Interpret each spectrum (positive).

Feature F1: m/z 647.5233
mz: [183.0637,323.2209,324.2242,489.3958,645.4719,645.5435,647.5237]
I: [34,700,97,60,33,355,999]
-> Tentative composition C38H72NaO6+. Observed at 8.3 min.
Annotated peaks: m/z 647.5237 C38H72NaO6+ (precursor) | m/z 323.2209 C19H31O4+ | m/z 183.0637 C7H12NaO4+

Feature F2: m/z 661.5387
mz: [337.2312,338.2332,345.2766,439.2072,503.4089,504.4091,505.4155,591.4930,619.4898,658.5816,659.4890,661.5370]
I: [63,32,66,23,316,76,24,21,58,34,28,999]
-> Tentative composition C39H74NaO6+. Observed at 8.4 min.
Annotated peaks: m/z 661.5370 C39H74NaO6+ (precursor) | m/z 619.4898 C36H68NaO6+ (C3H6 lost) | m/z 503.4089 C30H56NaO4+ | m/z 345.2766 C21H38NaO2+

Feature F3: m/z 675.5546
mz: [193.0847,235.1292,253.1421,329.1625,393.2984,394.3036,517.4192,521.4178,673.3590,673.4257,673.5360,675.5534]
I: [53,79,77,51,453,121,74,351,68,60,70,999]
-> Tentative composition C42H75O6+. A better scan would help confirm this. Observed at 8.4 min.

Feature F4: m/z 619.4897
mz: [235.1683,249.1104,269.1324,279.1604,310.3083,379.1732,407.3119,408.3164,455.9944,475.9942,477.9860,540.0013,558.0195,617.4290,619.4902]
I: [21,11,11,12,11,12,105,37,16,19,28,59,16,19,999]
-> Tentative composition C36H68NaO6+. A better scan would help confirm this. Observed at 8.5 min.

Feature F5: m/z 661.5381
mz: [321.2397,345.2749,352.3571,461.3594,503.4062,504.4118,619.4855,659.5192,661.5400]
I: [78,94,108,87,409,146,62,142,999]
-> Tentative composition C39H74NaO6+. Observed at 8.5 min.
Annotated peaks: m/z 661.5400 C39H74NaO6+ (precursor) | m/z 503.4062 C30H56NaO4+ | m/z 461.3594 C27H50NaO4+ | m/z 321.2397 C18H34NaO3+

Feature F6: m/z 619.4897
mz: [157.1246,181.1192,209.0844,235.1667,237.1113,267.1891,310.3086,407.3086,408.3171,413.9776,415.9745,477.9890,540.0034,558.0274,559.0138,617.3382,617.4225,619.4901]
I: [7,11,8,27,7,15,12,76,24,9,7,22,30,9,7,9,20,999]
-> Tentative composition C36H68NaO6+. A better scan would help confirm this. Observed at 8.5 min.

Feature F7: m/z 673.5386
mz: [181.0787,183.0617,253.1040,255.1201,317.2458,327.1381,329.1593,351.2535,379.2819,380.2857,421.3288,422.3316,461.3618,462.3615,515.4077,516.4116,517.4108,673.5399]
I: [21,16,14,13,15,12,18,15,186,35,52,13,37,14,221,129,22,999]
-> Tentative composition C40H74NaO6+. (p = 0.75). Observed at 8.6 min.
Annotated peaks: m/z 673.5399 C40H74NaO6+ (precursor) | m/z 515.4077 C31H56NaO4+ | m/z 461.3618 C29H49O4+ | m/z 421.3288 C24H46NaO4+ | m/z 379.2819 C21H40NaO4+ | m/z 351.2535 C21H35O4+ | m/z 317.2458 C19H34NaO2+ | m/z 255.1201 C11H20NaO5+ | m/z 253.1040 C11H18NaO5+

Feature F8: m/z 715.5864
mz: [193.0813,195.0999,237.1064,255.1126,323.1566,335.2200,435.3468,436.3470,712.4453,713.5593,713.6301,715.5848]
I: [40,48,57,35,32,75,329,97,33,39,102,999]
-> Tentative composition C43H80NaO6+. A better scan would help confirm this. (p = 0.69). Observed at 8.6 min.
Annotated peaks: m/z 715.5848 C43H80NaO6+ (precursor) | m/z 435.3468 C27H47O4+ | m/z 335.2200 C18H32NaO4+ | m/z 195.0999 C9H16NaO3+

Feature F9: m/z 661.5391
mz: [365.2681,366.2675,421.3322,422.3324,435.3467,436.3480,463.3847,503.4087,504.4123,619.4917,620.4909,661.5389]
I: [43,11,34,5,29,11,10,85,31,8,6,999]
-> Ion C39H74NaO6+, likely [M+Na]+ of C39H74O6; structure open. A better scan would help confirm this. (p = 0.76). Observed at 8.7 min.
Annotated peaks: m/z 661.5389 C39H74NaO6+ (precursor) | m/z 619.4917 C36H68NaO6+ (C3H6 lost) | m/z 503.4087 C30H56NaO4+ | m/z 435.3467 C27H47O4+ | m/z 421.3322 C26H45O4+ | m/z 365.2681 C22H37O4+

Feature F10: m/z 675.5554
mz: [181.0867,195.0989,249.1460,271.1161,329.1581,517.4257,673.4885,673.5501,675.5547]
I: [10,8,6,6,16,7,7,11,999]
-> Tentative composition C40H76NaO6+. A better scan would help confirm this. Observed at 8.8 min.

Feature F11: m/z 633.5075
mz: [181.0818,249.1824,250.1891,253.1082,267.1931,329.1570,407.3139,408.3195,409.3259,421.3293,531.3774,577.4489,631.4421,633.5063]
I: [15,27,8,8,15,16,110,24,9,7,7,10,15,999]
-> Tentative composition C37H70NaO6+. A better scan would help confirm this. (p = 0.83). Observed at 8.9 min.
Annotated peaks: m/z 633.5063 C37H70NaO6+ (precursor) | m/z 421.3293 C24H46NaO4+ | m/z 407.3139 C23H44NaO4+ | m/z 267.1931 C14H28NaO3+ | m/z 249.1824 C14H26NaO2+

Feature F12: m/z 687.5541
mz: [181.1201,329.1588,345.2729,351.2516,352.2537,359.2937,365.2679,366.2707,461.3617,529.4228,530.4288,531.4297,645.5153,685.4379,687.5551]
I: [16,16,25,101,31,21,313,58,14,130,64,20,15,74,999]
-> Tentative composition C41H76NaO6+. Observed at 8.9 min.
Annotated peaks: m/z 687.5551 C41H76NaO6+ (precursor) | m/z 529.4228 C32H58NaO4+ | m/z 365.2679 C22H37O4+ | m/z 359.2937 C24H39O2+ | m/z 351.2516 C19H36NaO4+ | m/z 181.1201 C9H18NaO2+

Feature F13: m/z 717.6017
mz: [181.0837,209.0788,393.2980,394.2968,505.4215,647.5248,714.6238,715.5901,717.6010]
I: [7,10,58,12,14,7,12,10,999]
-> Tentative composition C43H82NaO6+. A better scan would help confirm this. (p = 0.82). Observed at 8.9 min.
Annotated peaks: m/z 717.6010 C43H82NaO6+ (precursor) | m/z 505.4215 C30H58NaO4+ | m/z 393.2980 C22H42NaO4+ | m/z 209.0788 C9H14NaO4+ | m/z 181.0837 C8H14NaO3+

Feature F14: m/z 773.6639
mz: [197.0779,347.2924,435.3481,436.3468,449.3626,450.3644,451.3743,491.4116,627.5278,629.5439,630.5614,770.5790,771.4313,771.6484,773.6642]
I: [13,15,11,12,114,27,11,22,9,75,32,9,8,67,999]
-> Tentative composition C47H90NaO6+. Observed at 8.9 min.

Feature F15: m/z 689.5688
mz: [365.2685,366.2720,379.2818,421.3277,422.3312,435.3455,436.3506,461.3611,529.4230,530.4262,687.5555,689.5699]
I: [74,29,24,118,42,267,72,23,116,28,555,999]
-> Tentative composition C41H78NaO6+. A better scan would help confirm this. Observed at 8.9 min.

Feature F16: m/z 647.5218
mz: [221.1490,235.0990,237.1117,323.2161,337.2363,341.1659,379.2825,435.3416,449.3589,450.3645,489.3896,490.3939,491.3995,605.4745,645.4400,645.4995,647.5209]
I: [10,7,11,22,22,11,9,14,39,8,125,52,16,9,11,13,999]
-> Tentative composition C38H72NaO6+. A better scan would help confirm this. Observed at 9.0 min.

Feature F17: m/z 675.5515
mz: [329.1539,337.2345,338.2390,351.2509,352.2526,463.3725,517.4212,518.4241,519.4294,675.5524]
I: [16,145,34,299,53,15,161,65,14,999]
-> Tentative composition C40H76NaO6+. Observed at 9.0 min.
Annotated peaks: m/z 675.5524 C40H76NaO6+ (precursor) | m/z 517.4212 C31H58NaO4+ | m/z 351.2509 C19H36NaO4+ | m/z 337.2345 C18H34NaO4+

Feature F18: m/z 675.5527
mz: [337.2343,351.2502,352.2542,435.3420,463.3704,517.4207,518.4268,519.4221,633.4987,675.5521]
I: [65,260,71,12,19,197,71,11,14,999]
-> Tentative composition C40H76NaO6+. A better scan would help confirm this. Observed at 9.0 min.

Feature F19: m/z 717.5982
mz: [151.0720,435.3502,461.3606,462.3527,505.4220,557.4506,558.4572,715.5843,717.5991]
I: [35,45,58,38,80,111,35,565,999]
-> Tentative composition C43H82NaO6+. A better scan would help confirm this. Observed at 9.1 min.

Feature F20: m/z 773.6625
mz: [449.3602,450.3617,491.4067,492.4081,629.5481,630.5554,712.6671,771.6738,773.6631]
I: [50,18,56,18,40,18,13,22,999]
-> Tentative composition C47H90NaO6+. Observed at 9.1 min.
Annotated peaks: m/z 773.6631 C47H90NaO6+ (precursor) | m/z 629.5481 C39H74NaO4+ | m/z 491.4067 C29H56NaO4+ | m/z 449.3602 C26H50NaO4+

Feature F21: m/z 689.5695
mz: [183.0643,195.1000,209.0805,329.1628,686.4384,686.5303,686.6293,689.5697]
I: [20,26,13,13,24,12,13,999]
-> The ion is C41H78NaO6+. A better scan would help confirm this. Observed at 9.1 min.

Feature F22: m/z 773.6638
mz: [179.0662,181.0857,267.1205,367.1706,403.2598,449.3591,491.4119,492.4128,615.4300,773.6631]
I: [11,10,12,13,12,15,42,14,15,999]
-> Tentative composition C47H90NaO6+. A better scan would help confirm this. Observed at 9.2 min.

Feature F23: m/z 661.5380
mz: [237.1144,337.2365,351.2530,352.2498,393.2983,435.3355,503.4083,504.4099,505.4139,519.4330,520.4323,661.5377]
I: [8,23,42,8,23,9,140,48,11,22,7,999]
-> Ion C39H74NaO6+, likely [M+Na]+ of C39H74O6; structure open. Class: Glycerolipids. A better scan would help confirm this. (p = 0.86). Observed at 9.2 min.
Annotated peaks: m/z 661.5377 C39H74NaO6+ (precursor) | m/z 503.4083 C30H56NaO4+ | m/z 393.2983 C22H42NaO4+ | m/z 351.2530 C21H35O4+ | m/z 337.2365 C20H33O4+

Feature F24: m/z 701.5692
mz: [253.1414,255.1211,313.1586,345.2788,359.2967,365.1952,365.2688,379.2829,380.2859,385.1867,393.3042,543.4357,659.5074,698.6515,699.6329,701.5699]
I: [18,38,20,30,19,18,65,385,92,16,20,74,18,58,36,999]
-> Tentative composition C42H78NaO6+. Observed at 9.3 min.
Annotated peaks: m/z 701.5699 C42H78NaO6+ (precursor) | m/z 379.2829 C21H40NaO4+ | m/z 365.2688 C22H37O4+ | m/z 345.2788 C23H37O2+ | m/z 255.1211 C11H20NaO5+ | m/z 253.1414 C12H22NaO4+

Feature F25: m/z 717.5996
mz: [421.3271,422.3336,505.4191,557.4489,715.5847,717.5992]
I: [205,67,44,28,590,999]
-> Tentative composition C43H82NaO6+. A better scan would help confirm this. Observed at 9.3 min.

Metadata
MS platform: maXis
Preparation in this study: Chemically synthesized acyl ester mixtures; LC-MS/MS on Bruker maXis HD Q-ToF, Kinetex polar C18 column, water/acetonitrile with 0.1% formic acid gradient, positive mode.
This injection: method: LC-MS/MS, maXis Q-ToF, positive mode; material: synthetic acyl ester mixture with fatty acid C9:0; run type: standard
Title: Synthetic mixtures of acyl esters
